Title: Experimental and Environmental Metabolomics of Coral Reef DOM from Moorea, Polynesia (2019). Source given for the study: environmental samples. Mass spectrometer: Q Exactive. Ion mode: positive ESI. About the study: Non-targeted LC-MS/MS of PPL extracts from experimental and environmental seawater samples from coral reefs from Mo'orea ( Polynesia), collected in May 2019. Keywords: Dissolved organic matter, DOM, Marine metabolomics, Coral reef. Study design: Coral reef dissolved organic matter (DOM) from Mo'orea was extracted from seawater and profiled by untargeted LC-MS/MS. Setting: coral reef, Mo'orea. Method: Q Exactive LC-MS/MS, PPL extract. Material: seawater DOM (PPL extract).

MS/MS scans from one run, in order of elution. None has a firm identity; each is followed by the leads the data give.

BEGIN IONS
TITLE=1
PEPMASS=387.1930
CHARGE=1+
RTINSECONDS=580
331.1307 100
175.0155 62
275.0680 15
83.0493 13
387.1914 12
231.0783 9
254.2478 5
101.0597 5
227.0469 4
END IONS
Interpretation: Best ion formula, uncertain: C21H27N2O5+.

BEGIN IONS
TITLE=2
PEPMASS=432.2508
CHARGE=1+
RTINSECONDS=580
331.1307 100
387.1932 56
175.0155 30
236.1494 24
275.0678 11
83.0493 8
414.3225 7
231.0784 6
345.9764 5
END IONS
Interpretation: Precursor loses C2H7N to 387.1932. By mass alone: 83.0493 C5H7O+. Tentative formulas, best first: C21H39NO6P+ (77% of fragment height).

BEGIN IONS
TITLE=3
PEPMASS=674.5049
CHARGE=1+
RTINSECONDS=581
117.0910 100 C6H13O2+
175.1330 40 C9H19O3+
115.0754 20 C6H11O2+
233.1747 16 C12H25O4+
99.0806 6 C6H11O+
101.0961 5 C6H13O+
97.0649 5 C6H9O+
END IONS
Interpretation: [M+NH4]+ of C33H68O12, probably PPG (11), CC(O)COC(C)COC(C)COC(C)COC(C)COC(C)COC(C)COC(C)COC(C)COC(C)COC(C)CO. Class: Organooxygen compounds. (p = 0.71).
Possible structures for C33H68O12 [M+NH4]+ (probability): PPG (11), CC(O)COC(C)COC(C)COC(C)COC(C)COC(C)COC(C)COC(C)COC(C)COC(C)COC(C)CO, p=71% | not listed, p=29%

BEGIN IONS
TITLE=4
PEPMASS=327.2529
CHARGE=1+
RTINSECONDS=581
98.9842 100
277.2164 97 C18H29O2+
121.1012 77 C9H13+
139.1118 54 C9H15O+
85.1012 53 C6H13+
113.0961 50 C7H13O+
95.0856 50 C7H11+
81.0700 43 C6H9+
295.2265 40 C18H31O3+
309.2440 38
93.0699 37 C7H9+
107.0856 33 C8H11+
183.1375 32 C11H19O2+
165.0546 31
149.0961 28 C10H13O+
217.1429 28 C11H21O4+
109.1012 27 C8H13+
147.1170 25 C11H15+
119.0856 25 C9H11+
155.1065 23 C9H15O2+
131.0855 20 C10H11+
79.0544 20 C6H7+
END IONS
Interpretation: Likely formula C19H34O4 ([M+H]+, ion C19H35O4+). Class: Fatty Acyls. (p = 0.93)

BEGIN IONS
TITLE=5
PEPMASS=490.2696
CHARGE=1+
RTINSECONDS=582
194.1177 100 C11H16NO2+
105.0336 59 C7H5O+
224.1071 51 C15H14NO+
117.0700 36 C9H9+
134.0965 29 C9H12N+
177.0911 14 C11H13O2+
252.1020 11 C16H14NO2+
91.0540 10 C7H7+
END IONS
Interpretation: Likely formula C29H32N2O4 ([M+NH4]+, ion C29H36N3O4+). (p = 0.77).
Possible structures for C29H32N2O4 [M+NH4]+ (probability): CC(=O)OCC(Cc1ccccc1)NC(=O)C(CCCc1ccccc1)NC(=O)c1ccccc1 (in silico), p=13% | not listed, p=87%

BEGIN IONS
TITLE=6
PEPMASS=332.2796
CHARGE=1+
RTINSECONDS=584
135.1168 100 C10H15+
95.0855 39 C7H11+
191.1794 35
107.0855 27 C8H11+
109.1012 26 C8H13+
121.1012 24 C9H13+
153.1274 22 C10H17O+
83.0857 15 C6H11+
93.0699 12 C7H9+
149.1326 12 C11H17+
97.0648 9 C6H9O+
209.1900 7
119.0856 5 C9H11+
125.0961 5 C8H13O+
END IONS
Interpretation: Likely formula C18H34O4 ([M+NH4]+, ion C18H38NO4+). (p = 0.89).
Possible structures for C18H34O4 [M+NH4]+ (probability): CC(C)CC(C)(C#CC(C)(CC(C)C)OCCO)OCCO, p=29% | not listed, p=71%

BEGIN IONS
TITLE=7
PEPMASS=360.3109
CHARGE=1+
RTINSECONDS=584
135.1168 100 C10H15+
114.1277 57
95.0856 54 C7H11+
191.1793 44 C14H23+
247.2057 43 C17H27O+
107.0854 41 C8H11+
121.1013 36 C9H13+
109.1012 35 C8H13+
343.1905 35
254.2846 32 C17H36N+
325.1797 29
81.0699 28 C6H9+
177.1277 26 C12H17O+
93.0700 25 C7H9+
83.0857 22 C6H11+
297.1858 22
342.3149 22
153.1276 19 C10H17O+
119.0857 18 C9H11+
163.1120 17 C11H15O+
157.0130 16
133.1011 15 C10H13+
END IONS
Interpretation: Best ion formula, uncertain: C20H42NO4+. A better scan would help confirm this. (p = 0.80)

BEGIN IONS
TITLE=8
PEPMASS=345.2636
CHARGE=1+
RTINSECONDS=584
277.2164 100 C18H29O2+
85.1013 58 C6H13+
295.2270 57 C18H31O3+
113.0961 57 C7H13O+
95.0856 54 C7H11+
121.1012 52 C9H13+
81.0701 43 C6H9+
139.1118 40 C9H15O+
93.0699 37 C7H9+
309.2434 36 C19H33O3+
107.0855 36 C8H11+
149.0962 33 C10H13O+
147.1169 30 C11H15+
109.1013 27 C8H13+
165.1276 26 C11H17O+
185.1173 24 C10H17O3+
133.1013 22 C10H13+
97.1012 21 C7H13+
125.0963 20 C8H13O+
119.0856 20 C9H11+
327.1960 19
183.1380 19 C11H19O2+
END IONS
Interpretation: A weak lead: FA 18:1;O3 methyl ester, C19H36O5, [M+H]+. (p = 0.53)

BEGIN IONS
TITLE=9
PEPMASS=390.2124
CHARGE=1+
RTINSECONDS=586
83.0493 100 C5H7O+
240.2686 44
169.0862 23 C9H13O3+
101.0597 22 C5H9O2+
155.0704 17 C8H11O3+
373.1890 15
188.1154 14
187.1129 13
97.0649 13 C6H9O+
173.0813 12 C8H13O4+
87.0442 10 C4H7O2+
95.0856 8 C7H11+
107.0855 7 C8H11+
109.1012 7 C8H13+
81.0700 6 C6H9+
93.0698 6 C7H9+
119.0859 6 C9H11+
115.0752 6 C6H11O2+
358.3119 6
135.1167 6 C10H15+
355.1926 5
187.0971 5 C9H15O4+
END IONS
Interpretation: Likely formula C18H28O8 ([M+NH4]+, ion C18H32NO8+). (p = 0.89)

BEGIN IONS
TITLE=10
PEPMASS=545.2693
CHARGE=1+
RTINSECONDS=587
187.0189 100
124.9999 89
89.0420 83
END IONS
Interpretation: Tentative formulas, best first: C27H46O7PS+ (100% of fragment height).

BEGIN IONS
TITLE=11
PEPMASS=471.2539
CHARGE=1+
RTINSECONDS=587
89.0420 100 C4H9S+
285.2425 63 C17H33O3+
107.0525 25 C4H11OS+
124.9999 23 C2H6O4P+
187.0189 15
391.2245 10 C19H36O6P+
95.0856 7 C7H11+
471.2552 5 precursor
END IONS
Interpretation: Best ion formula, uncertain: C21H44O7PS+. (p = 0.54)

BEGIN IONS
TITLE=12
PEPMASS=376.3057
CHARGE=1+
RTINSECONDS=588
135.1168 100 C10H15+
151.0965 35 C6H15O4+
107.0855 27 C8H11+
95.0855 26 C7H11+
191.1794 25 C14H23+
121.1012 24 C9H13+
89.0598 22
109.1012 19 C8H13+
83.0857 14 C6H11+
153.1274 13 C10H17O+
93.0699 13 C7H9+
149.1326 11 C11H17+
133.0859 10
209.1900 6
97.0648 6 C6H9O+
119.0856 6 C9H11+
314.2690 5 C18H36NO3+
125.0961 5 C8H13O+
END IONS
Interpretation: Likely formula C20H38O5 ([M+NH4]+, ion C20H42NO5+). (p = 0.89)

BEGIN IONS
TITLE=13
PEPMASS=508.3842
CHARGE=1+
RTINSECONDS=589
135.1168 100 C10H15+
195.1227 48 C8H19O5+
89.0597 40 C4H9O2+
107.0855 28 C8H11+
191.1794 27 C14H23+
133.0859 26 C6H13O3+
121.1011 24 C9H13+
151.0965 22 C6H15O4+
93.0699 14 C7H9+
83.0857 13 C6H11+
149.1325 12 C11H17+
283.1751 11 C12H27O7+
95.0855 10 C7H11+
109.1012 9 C8H13+
119.0855 6 C9H11+
177.1122 5 C8H17O4+
239.1489 5 C10H23O6+
END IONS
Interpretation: Likely formula C26H50O8 ([M+NH4]+, ion C26H54NO8+). (p = 0.77)

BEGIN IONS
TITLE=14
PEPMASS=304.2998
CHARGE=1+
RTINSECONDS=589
304.2999 100 precursor
91.0542 47 C7H7+
212.2372 28 C14H30N+
END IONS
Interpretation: [M]+ of C21H38N: Benzododecinium, CCCCCCCCCCCC[N+](C)(C)Cc1ccccc1, or an isomer much like it. Class: Benzene and substituted derivatives. (p = 0.97).
Possible structures for C21H38N [M]+ (probability): Benzododecinium, CCCCCCCCCCCC[N+](C)(C)Cc1ccccc1, p=97% | not listed, p=3%

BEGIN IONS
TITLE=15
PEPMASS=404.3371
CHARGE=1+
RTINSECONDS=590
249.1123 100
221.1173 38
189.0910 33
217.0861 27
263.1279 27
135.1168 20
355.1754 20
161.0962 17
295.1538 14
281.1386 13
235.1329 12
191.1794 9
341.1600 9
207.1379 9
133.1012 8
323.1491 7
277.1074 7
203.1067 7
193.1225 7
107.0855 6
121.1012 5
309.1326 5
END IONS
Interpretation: Best ion formula, uncertain: C22H46NO5+. This ion alone may not settle the call. Much of the strong signal is not assigned to this ion.

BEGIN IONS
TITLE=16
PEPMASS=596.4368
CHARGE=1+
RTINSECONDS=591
135.1169 100 C10H15+
89.0598 85 C4H9O2+
133.0860 67 C6H13O3+
402.3219 37 C22H44NO5+
107.0856 31 C8H11+
327.2017 31 C14H31O8+
239.1490 29 C10H23O6+
121.1012 27 C9H13+
446.3479 27 C24H48NO6+
191.1795 23 C14H23+
93.0699 16 C7H9+
195.1227 16 C8H19O5+
177.1123 16 C8H17O4+
283.1756 14 C12H27O7+
83.0857 14 C6H11+
358.2951 14 C20H40NO4+
95.0856 11 C7H11+
109.1012 11 C8H13+
149.1326 10 C11H17+
119.0856 8 C9H11+
490.3740 5 C26H52NO7+
371.2276 5 C16H35O9+
END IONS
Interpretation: Likely formula C30H61NO10 ([M+H]+, ion C30H62NO10+). (p = 0.82)

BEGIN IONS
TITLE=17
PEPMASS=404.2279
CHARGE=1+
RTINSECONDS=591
249.1123 100
221.1173 55 C13H17O3+
189.0910 38 C12H13O2+
217.0861 27 C13H13O3+
281.1384 21
263.1278 20
135.1168 18 C10H15+
161.0962 18 C11H13O+
341.1595 12 C17H25O7+
355.1763 11 C18H27O7+
191.1794 10 C14H23+
203.1065 10 C13H15O2+
235.1327 10
295.1542 9 C16H23O5+
193.1222 8 C12H17O2+
133.1011 8 C10H13+
207.1377 6 C13H19O2+
313.1645 5 C16H25O6+
121.1012 5 C9H13+
107.0856 5 C8H11+
277.1066 4
205.1223 4 C13H17O2+
END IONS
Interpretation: Likely formula C19H30O8 ([M+NH4]+, ion C19H34NO8+). (p = 0.96)

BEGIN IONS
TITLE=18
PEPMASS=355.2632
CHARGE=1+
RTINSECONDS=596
171.1169 100 C13H15+
103.0754 75 C5H11O2+
274.2249 57
239.1796 49 C18H23+
99.0805 45 C6H11O+
251.1797 37 C19H23+
81.0701 37 C6H9+
287.2010 31 C19H27O2+
269.1899 31 C19H25O+
355.2645 27 precursor
104.0787 25
95.0856 9 C7H11+
93.0699 8 C7H9+
107.0856 8 C8H11+
109.1010 8 C8H13+
256.2145 7
87.0443 7 C4H7O2+
320.2301 7
147.1171 7 C11H15+
119.0857 7 C9H11+
337.2524 7 C24H33O+
159.1170 7 C12H15+
END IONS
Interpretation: Likely formula C24H34O2 ([M+H]+, ion C24H35O2+). (p = 0.83)

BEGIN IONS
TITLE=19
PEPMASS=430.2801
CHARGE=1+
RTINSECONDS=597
177.1275 100 C12H17O+
263.1643 44
187.0754 24 C12H11O2+
87.0442 23 C4H7O2+
293.1385 22
117.0546 15 C5H9O3+
349.2010 9 C20H29O5+
366.2278 7 C20H32NO5+
145.0649 6 C10H9O+
231.1018 6 C14H15O3+
398.3415 5
END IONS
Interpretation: Likely formula C22H36O7 ([M+NH4]+, ion C22H40NO7+). A better scan would help confirm this. (p = 0.84)

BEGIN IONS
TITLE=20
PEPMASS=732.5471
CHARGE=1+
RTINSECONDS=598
117.0911 100 C6H13O2+
175.1330 44 C9H19O3+
115.0754 23 C6H11O2+
233.1746 14 C12H25O4+
99.0805 6 C6H11O+
101.0962 5 C6H13O+
97.0651 5 C6H9O+
END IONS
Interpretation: [M+NH4]+ of C36H74O13, probably PPG (12), CC(O)COC(C)COC(C)COC(C)COC(C)COC(C)COC(C)COC(C)COC(C)COC(C)COC(C)COC(C)CO. Class: Organooxygen compounds. (p = 0.89).
Possible structures for C36H74O13 [M+NH4]+ (probability): PPG (12), CC(O)COC(C)COC(C)COC(C)COC(C)COC(C)COC(C)COC(C)COC(C)COC(C)COC(C)COC(C)CO, p=89% | not listed, p=11%

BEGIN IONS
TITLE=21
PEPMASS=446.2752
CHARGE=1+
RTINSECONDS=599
236.1493 100 C10H22NO5+
277.1435 93
217.1226 65 C14H17O2+
249.1481 54
369.1918 48 C19H29O7+
341.1965 42 C18H29O6+
428.3364 37
113.0597 30 C6H9O2+
309.1698 25
281.1752 24 C16H25O4+
189.1276 23 C13H17O+
446.2787 17 precursor
95.0856 14 C7H11+
81.0701 13 C6H9+
99.0443 13 C5H7O2+
133.1015 10 C10H13+
109.1015 10 C8H13+
144.1026 9
107.0858 9 C8H11+
121.1014 9 C9H13+
161.1328 8 C12H17+
135.1171 8 C10H15+
END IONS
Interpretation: Best ion formula, uncertain: C22H40NO8+. A better scan would help confirm this. (p = 0.89)

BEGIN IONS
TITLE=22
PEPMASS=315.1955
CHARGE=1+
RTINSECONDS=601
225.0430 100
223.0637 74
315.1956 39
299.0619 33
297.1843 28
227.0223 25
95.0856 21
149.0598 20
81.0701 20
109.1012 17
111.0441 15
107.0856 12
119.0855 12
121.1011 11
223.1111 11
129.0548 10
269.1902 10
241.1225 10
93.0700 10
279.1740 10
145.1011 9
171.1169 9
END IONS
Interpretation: Composition C20H27O3+; not identified further.
